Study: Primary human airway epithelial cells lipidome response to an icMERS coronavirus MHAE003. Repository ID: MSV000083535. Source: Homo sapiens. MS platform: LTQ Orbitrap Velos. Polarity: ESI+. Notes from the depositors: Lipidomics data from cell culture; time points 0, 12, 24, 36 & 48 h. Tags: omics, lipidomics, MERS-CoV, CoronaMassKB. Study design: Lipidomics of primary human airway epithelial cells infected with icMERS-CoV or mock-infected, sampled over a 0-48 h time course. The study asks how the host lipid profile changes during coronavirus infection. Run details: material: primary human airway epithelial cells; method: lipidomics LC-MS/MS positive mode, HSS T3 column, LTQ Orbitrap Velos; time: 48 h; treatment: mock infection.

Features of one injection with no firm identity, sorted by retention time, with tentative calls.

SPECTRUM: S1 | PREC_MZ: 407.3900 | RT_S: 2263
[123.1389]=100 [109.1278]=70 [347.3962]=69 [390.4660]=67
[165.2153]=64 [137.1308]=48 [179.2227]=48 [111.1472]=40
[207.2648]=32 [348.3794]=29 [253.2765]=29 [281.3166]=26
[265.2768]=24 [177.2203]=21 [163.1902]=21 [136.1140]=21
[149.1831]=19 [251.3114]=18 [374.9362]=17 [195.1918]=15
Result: The ion is C27H51O2+. A better scan would help confirm this. Much of the strong signal is not assigned to this ion.

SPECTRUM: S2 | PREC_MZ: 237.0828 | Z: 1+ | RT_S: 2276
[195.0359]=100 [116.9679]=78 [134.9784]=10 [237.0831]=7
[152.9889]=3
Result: Likely calcium adduct ion: CaC8H21O3S+. Estimated probability 0.93.

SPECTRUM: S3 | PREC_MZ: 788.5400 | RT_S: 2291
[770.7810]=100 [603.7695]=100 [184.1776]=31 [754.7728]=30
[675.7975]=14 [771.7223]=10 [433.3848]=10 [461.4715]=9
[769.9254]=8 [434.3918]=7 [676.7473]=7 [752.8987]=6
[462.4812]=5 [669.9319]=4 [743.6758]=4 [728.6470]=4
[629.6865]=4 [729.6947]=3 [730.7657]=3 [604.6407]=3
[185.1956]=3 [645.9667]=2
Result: Main product ions: 461.4715 C32H61O+, 433.3848 C32H49+. Ion formula probably C42H79NO10P+. Much of the strong signal is not assigned to this ion.

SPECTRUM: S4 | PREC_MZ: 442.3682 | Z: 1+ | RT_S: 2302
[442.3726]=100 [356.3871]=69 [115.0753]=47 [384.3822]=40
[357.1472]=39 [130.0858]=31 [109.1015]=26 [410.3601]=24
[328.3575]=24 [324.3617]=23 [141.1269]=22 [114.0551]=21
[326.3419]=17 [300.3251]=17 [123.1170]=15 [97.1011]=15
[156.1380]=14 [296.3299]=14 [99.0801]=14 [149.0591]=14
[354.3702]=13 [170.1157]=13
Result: Low-mass fragments fit 123.1170 C9H15+, 114.0551 C5H8NO2+, 109.1015 C8H13+, 97.1011 C7H13+. No confident formula. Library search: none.

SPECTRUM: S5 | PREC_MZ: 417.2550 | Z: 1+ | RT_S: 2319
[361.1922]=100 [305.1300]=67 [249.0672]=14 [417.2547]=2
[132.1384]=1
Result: Mass differences fit C4H8 to 361.1922. Fragment formulas: 361.1922 C21H30O3P+, 305.1300 C17H22O3P+, 249.0672 C13H14O3P+. Ion C25H38O3P+, likely [M+H]+ of C25H37O3P; structure open. Likely class: Benzene and substituted derivatives. Estimated probability 0.90.
Candidates for C25H37O3P [M+H]+, with the chance of each: CC(C)(C)c1ccc(OP(C)(=O)Oc2ccc(C(C)(C)C)cc2C(C)(C)C)cc1 (in silico): 8%; Cc1ccc(OP(O)Oc2ccc(C(C)(C)C)cc2C(C)(C)C)c(C(C)(C)C)c1: 5%; Cc1cc(C(C)(C)C)ccc1OP(O)Oc1ccc(C(C)(C)C)cc1C(C)(C)C: 4%; other: 83%

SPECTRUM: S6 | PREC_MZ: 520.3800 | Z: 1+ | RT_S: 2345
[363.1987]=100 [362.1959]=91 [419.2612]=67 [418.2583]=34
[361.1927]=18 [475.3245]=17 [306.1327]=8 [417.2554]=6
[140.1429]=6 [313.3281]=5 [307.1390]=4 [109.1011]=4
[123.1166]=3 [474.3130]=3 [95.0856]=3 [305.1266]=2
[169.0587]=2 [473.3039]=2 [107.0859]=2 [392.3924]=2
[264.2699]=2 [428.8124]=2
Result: Mass differences fit C2H7N to 475.3245. Low-mass fragments fit 140.1429 C9H18N+. No confident formula. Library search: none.

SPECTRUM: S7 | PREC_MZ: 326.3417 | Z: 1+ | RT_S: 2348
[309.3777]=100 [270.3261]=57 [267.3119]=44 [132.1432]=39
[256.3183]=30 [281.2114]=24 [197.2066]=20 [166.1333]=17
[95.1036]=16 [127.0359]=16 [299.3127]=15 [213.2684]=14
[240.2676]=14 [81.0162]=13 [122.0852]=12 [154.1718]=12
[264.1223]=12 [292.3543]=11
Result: Ion formula probably C21H44NO+. A better scan would help confirm this. Much of the strong signal is not assigned to this ion.

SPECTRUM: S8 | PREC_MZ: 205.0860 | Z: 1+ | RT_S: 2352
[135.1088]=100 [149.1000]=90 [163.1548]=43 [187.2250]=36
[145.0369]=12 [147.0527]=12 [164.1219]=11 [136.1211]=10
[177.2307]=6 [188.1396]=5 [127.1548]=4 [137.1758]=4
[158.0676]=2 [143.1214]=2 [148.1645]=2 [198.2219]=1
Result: The ion is C12H13O3+. A better scan would help confirm this. Much of the strong signal is not assigned to this ion.

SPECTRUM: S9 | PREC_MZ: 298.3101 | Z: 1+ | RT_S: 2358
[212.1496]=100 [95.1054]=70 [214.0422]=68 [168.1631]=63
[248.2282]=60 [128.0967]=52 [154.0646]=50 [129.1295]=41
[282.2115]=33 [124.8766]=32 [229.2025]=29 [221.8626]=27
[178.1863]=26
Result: Ion formula probably C19H40NO+.

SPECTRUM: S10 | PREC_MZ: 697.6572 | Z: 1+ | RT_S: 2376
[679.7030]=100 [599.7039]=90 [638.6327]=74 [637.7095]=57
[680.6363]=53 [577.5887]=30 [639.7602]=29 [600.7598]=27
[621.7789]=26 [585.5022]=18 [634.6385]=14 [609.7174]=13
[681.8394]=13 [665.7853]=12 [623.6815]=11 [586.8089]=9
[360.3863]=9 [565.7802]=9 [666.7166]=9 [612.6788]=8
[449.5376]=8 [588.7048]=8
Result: Ion formula probably C44H86N2NaO2+. Another ion of the same compound would help confirm this. Much of the strong signal is not assigned to this ion.

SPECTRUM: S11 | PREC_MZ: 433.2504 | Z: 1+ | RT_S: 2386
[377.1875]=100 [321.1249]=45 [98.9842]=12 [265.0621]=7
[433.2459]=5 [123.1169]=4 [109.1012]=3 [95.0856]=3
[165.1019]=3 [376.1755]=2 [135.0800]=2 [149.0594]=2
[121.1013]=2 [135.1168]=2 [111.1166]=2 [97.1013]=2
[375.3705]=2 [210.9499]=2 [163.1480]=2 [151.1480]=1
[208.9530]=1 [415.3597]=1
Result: Mass differences fit C4H8 to 377.1875. Fragment formulas: 377.1875 C21H30O4P+, 321.1249 C17H22O4P+, 265.0621 C13H14O4P+, 98.9842 H4O4P+. Ion C25H38O4P+, likely [M+H]+ of C25H37O4P; structure open. Estimated probability 0.84.

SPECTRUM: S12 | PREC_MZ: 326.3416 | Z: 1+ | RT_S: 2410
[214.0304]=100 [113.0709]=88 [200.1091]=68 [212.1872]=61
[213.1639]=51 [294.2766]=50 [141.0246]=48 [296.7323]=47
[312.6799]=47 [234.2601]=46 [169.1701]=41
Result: Ion formula probably C21H44NO+. A better scan would help confirm this. Much of the strong signal is not assigned to this ion.

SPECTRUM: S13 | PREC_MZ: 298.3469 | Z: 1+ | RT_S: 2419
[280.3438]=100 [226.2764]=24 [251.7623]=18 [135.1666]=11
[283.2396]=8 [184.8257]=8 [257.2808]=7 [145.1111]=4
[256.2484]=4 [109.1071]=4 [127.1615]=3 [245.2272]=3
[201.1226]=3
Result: Ion formula probably C20H44N+. A better scan would help confirm this. Much of the strong signal is not assigned to this ion.

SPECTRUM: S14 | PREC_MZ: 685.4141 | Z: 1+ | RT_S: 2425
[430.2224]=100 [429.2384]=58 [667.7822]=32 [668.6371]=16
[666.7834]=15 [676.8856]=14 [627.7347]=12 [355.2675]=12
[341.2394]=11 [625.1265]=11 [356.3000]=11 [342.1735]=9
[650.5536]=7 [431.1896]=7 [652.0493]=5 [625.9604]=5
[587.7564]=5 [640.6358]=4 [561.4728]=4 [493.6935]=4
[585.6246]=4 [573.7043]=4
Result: Likely siloxane background ion. A better scan would help confirm this. Estimated probability 0.93.

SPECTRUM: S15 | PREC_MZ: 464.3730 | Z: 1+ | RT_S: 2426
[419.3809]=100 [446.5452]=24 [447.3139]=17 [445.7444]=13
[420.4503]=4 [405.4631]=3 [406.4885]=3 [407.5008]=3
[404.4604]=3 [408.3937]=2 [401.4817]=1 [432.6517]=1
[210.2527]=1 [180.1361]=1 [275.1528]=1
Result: Ion formula probably C28H50NO4+. Much of the strong signal is not assigned to this ion.

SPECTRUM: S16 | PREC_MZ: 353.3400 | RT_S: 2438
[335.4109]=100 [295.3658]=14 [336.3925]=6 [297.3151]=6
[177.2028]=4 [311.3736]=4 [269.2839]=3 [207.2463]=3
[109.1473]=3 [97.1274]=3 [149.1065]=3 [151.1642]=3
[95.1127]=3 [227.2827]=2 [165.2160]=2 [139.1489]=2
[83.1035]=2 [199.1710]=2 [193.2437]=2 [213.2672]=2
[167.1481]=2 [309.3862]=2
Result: The ion is C23H45O2+. A better scan would help confirm this. Much of the strong signal is not assigned to this ion.

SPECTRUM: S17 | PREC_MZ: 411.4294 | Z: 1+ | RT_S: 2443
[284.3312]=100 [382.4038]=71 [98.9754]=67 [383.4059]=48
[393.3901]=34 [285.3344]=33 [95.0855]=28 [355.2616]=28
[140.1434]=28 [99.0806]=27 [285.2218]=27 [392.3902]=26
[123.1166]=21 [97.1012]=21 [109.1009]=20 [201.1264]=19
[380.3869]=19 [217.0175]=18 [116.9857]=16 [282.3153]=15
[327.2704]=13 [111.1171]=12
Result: Mass differences fit CH5N to 380.3869. Low-mass fragments fit 140.1434 C9H18N+, 123.1166 C9H15+, 111.1171 C8H15+, 109.1009 C8H13+, 97.1012 C7H13+, 95.0855 C7H11+. No confident formula. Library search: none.

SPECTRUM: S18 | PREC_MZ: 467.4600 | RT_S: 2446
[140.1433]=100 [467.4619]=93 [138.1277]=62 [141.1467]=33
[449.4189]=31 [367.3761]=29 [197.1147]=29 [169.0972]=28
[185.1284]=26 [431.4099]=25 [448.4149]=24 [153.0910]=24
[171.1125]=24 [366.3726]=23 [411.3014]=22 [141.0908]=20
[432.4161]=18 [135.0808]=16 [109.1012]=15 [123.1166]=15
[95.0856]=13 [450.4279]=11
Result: Low-mass fragments fit 140.1433 C9H18N+, 138.1277 C9H16N+, 135.0808 C9H11O+, 123.1166 C9H15+, 109.1012 C8H13+, 95.0856 C7H11+. No confident formula. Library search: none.

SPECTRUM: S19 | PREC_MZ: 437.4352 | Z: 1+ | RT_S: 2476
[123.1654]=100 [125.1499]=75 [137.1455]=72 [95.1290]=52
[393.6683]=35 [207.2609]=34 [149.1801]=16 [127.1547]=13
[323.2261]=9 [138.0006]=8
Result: The ion is C29H57O2+. A better scan would help confirm this. Much of the strong signal is not assigned to this ion.

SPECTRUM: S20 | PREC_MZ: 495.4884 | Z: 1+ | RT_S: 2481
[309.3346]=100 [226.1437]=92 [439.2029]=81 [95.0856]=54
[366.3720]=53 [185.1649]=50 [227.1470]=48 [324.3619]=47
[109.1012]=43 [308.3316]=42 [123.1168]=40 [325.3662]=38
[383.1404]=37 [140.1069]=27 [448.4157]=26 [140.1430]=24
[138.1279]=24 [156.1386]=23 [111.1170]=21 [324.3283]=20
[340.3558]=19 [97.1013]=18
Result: Low-mass fragments fit 156.1386 C9H18NO+, 140.1430 C9H18N+, 138.1279 C9H16N+, 123.1168 C9H15+, 111.1170 C8H15+, 109.1012 C8H13+, 97.1013 C7H13+, 95.0856 C7H11+. No confident formula. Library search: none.

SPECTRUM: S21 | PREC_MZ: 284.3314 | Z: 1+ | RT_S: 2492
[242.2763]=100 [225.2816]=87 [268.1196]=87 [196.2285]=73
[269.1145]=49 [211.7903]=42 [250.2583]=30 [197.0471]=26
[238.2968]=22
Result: Ion formula probably C19H42N+. A better scan would help confirm this. Much of the strong signal is not assigned to this ion.

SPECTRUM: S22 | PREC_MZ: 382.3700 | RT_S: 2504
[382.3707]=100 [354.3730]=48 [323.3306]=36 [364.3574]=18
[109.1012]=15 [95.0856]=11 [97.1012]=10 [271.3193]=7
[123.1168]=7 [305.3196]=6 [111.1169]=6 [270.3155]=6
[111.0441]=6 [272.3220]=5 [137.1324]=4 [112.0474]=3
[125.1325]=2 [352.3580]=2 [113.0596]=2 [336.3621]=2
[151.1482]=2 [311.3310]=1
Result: Low-mass fragments fit 137.1324 C10H17+, 123.1168 C9H15+, 111.1169 C8H15+, 109.1012 C8H13+, 97.1012 C7H13+, 95.0856 C7H11+. No confident formula. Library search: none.
